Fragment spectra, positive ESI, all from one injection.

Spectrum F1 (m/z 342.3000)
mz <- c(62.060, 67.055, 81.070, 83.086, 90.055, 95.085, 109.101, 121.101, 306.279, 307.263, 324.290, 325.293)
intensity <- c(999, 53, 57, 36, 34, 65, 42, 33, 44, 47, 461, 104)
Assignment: Ion C20H40NO3+, likely [M+H]+ of C20H39NO3; structure open. Class: Organonitrogen compounds. Eluted at 4.9 min.
Fragment ions: 62.060 C2H8NO+; 67.055 C5H7+; 81.070 C6H9+; 95.085 C7H11+; 109.101 C8H13+; 306.279 C20H36NO+ (2 H2O lost); 307.263 C20H35O2+ (H2O + NH3 lost); 324.290 C20H38NO2+ (H2O lost)

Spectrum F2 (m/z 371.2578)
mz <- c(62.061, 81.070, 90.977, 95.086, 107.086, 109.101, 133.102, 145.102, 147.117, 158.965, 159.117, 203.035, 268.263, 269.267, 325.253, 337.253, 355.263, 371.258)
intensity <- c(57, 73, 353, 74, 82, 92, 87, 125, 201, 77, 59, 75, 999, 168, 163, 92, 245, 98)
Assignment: Ion formula C24H35O3+; adduct and structure open. This scan alone may not settle the call. Much of the strong signal is not assigned to this ion. Eluted at 4.8 min.

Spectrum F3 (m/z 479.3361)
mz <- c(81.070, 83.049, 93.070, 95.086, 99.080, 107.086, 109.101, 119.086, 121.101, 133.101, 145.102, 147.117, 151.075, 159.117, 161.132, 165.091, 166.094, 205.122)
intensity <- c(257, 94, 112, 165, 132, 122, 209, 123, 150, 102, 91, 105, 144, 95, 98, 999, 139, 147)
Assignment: Ion C28H47O6+, likely [M+H]+ of C28H46O6; structure open. Eluted at 4.8 min.
Fragment ions: 81.070 C6H9+; 83.049 C5H7O+; 93.070 C7H9+; 95.086 C7H11+; 99.080 C6H11O+; 107.086 C8H11+; 109.101 C8H13+; 119.086 C9H11+; 121.101 C9H13+; 133.101 C10H13+; 145.102 C11H13+; 147.117 C11H15+; 151.075 C9H11O2+; 159.117 C12H15+; 161.132 C12H17+; 165.091 C10H13O2+; 205.122 C13H17O2+

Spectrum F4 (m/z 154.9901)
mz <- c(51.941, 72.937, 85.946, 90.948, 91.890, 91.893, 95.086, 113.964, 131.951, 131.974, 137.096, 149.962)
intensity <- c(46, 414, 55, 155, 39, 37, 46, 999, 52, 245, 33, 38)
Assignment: Reads as inorganic or metal-containing ion. Eluted at 4.7 min.

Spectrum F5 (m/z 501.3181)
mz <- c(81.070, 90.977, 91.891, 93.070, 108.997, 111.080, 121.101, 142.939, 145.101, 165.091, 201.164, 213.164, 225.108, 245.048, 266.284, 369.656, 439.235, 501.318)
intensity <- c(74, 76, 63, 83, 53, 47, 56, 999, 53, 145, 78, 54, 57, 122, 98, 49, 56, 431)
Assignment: Small ions: 145.101 C11H13+, 121.101 C9H13+, 93.070 C7H9+, 81.070 C6H9+. Eluted at 4.9 min.

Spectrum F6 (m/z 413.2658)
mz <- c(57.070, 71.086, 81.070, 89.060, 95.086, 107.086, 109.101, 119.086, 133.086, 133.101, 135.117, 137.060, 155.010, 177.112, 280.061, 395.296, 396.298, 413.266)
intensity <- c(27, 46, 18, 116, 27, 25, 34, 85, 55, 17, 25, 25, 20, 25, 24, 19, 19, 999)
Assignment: Tentative composition C24H38NaO4+. Eluted at 4.7 min.
Fragment ions: 57.070 C4H9+; 71.086 C5H11+; 81.070 C6H9+; 95.086 C7H11+; 107.086 C8H11+; 109.101 C8H13+; 119.086 C9H11+; 133.101 C10H13+; 135.117 C10H15+; 137.060 C8H9O2+; 413.266 C24H38NaO4+ (precursor)

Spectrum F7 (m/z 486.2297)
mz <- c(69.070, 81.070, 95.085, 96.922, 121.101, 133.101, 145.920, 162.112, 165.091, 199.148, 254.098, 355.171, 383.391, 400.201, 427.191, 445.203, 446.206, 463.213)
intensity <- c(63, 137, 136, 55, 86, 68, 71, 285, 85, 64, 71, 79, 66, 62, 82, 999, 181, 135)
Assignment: Small ions: 165.091 C10H13O2+, 162.112 C7H16NO3+, 133.101 C10H13+, 121.101 C9H13+, 95.085 C7H11+, 81.070 C6H9+, 69.070 C5H9+. Tentative formulas, best first: C18H36N3O12+ (score 0.22, explains 65%). Eluted at 4.7 min.

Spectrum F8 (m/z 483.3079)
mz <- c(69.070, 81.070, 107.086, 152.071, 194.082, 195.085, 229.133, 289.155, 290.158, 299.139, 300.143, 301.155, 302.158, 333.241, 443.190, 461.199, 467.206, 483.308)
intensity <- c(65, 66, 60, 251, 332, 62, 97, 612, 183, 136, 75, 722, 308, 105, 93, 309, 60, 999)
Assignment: Tentative composition C28H44NaO5+. This scan alone may not settle the call. Much of the strong signal is not assigned to this ion. Eluted at 4.8 min.

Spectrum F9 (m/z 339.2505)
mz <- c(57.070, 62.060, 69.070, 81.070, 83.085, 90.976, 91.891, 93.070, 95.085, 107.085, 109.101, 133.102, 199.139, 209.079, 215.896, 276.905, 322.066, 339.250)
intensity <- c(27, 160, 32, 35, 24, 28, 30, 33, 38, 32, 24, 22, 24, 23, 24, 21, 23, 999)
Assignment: Ion formula C18H36NaO4+; adduct and structure open. This ion alone may not settle the call. Eluted at 4.7 min.

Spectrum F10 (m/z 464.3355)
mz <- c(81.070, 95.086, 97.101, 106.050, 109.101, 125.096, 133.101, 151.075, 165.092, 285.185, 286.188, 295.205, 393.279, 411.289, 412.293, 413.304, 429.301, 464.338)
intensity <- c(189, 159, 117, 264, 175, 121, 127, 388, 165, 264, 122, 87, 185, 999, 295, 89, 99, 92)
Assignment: Tentative composition C27H46NO5+. Eluted at 4.8 min.
Fragment ions: 81.070 C6H9+; 95.086 C7H11+; 97.101 C7H13+; 109.101 C8H13+; 125.096 C8H13O+; 133.101 C10H13+; 151.075 C9H11O2+; 165.092 C10H13O2+; 393.279 C27H37O2+ (H9NO3 lost); 411.289 C27H39O3+ (2 H2O + NH3 lost); 429.301 C27H41O4+ (H2O + NH3 lost); 464.338 C27H46NO5+ (precursor)

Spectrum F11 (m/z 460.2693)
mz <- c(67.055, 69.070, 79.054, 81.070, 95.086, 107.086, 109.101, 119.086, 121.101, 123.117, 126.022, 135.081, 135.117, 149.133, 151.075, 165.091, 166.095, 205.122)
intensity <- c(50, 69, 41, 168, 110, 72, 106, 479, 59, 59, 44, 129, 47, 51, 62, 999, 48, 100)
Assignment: Tentative composition C26H38NO6+. This spectrum alone may not be enough to confirm it. Eluted at 4.8 min.
Fragment ions: 67.055 C5H7+; 69.070 C5H9+; 79.054 C6H7+; 81.070 C6H9+; 95.086 C7H11+; 107.086 C8H11+; 109.101 C8H13+; 119.086 C9H11+; 121.101 C9H13+; 123.117 C9H15+; 135.081 C9H11O+; 135.117 C10H15+; 149.133 C11H17+; 151.075 C9H11O2+; 165.091 C10H13O2+; 205.122 C13H17O2+

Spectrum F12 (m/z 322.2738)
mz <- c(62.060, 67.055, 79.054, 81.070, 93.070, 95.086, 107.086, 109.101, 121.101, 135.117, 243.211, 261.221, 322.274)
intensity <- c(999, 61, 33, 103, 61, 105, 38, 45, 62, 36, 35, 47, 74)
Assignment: Tentatively the lipid NAE 18:3 (C20H35NO2, [M+H]+). Eluted at 4.7 min.
Fragment ions: 62.060 C2H8NO+; 67.055 C5H7+; 81.070 C6H9+; 93.070 C7H9+; 95.086 C7H11+; 109.101 C8H13+; 121.101 C9H13+; 261.221 C18H29O+ (C2H7NO lost); 322.274 C20H36NO2+ (precursor)

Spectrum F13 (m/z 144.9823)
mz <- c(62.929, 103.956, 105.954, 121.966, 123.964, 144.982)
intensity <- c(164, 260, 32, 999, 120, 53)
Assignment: Reads as inorganic or metal-containing ion. Eluted at 4.9 min.

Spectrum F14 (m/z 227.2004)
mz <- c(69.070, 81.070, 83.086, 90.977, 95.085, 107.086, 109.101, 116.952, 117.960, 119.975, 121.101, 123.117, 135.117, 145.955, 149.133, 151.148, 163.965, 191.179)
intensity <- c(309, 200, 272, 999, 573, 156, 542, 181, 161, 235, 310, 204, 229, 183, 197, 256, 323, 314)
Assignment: Ion C14H27O2+, likely [M+H]+ of C14H26O2; structure open. Eluted at 4.9 min.
Fragment ions: 69.070 C5H9+; 81.070 C6H9+; 83.086 C6H11+; 95.085 C7H11+; 107.086 C8H11+; 109.101 C8H13+; 121.101 C9H13+; 123.117 C9H15+; 149.133 C11H17+ (C3H10O2 lost); 151.148 C11H19+ (C3H8O2 lost); 191.179 C14H23+ (2 H2O lost)

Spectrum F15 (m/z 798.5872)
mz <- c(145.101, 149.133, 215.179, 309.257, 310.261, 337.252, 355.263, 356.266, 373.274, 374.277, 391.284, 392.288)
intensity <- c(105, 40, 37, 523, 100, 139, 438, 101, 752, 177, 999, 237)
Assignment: [2M+NH4]+ of C24H38O4; probably 12-Ketolithocholic acid, CC(CCC(=O)O)C1CCC2C3CCC4CC(O)CCC4(C)C3CC(=O)C12C or a near isomer. This ion alone may not settle the call. Eluted at 4.7 min.
Fragment ions: 145.101 C11H13+; 309.257 C23H33+; 337.252 C24H33O+; 355.263 C24H35O2+; 373.274 C24H37O3+; 391.284 C24H39O4+

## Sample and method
Sample origin: Homo sapiens
Acquired on: Q Exactive
Preparation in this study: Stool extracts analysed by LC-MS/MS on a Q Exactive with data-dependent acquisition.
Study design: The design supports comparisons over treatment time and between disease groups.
This injection: clinical group: Crohn's disease; material: feces; time: week 2
Study: Untargeted Metabolomics Samples UCSD
Tags: untargeted metabolomics, LCMS
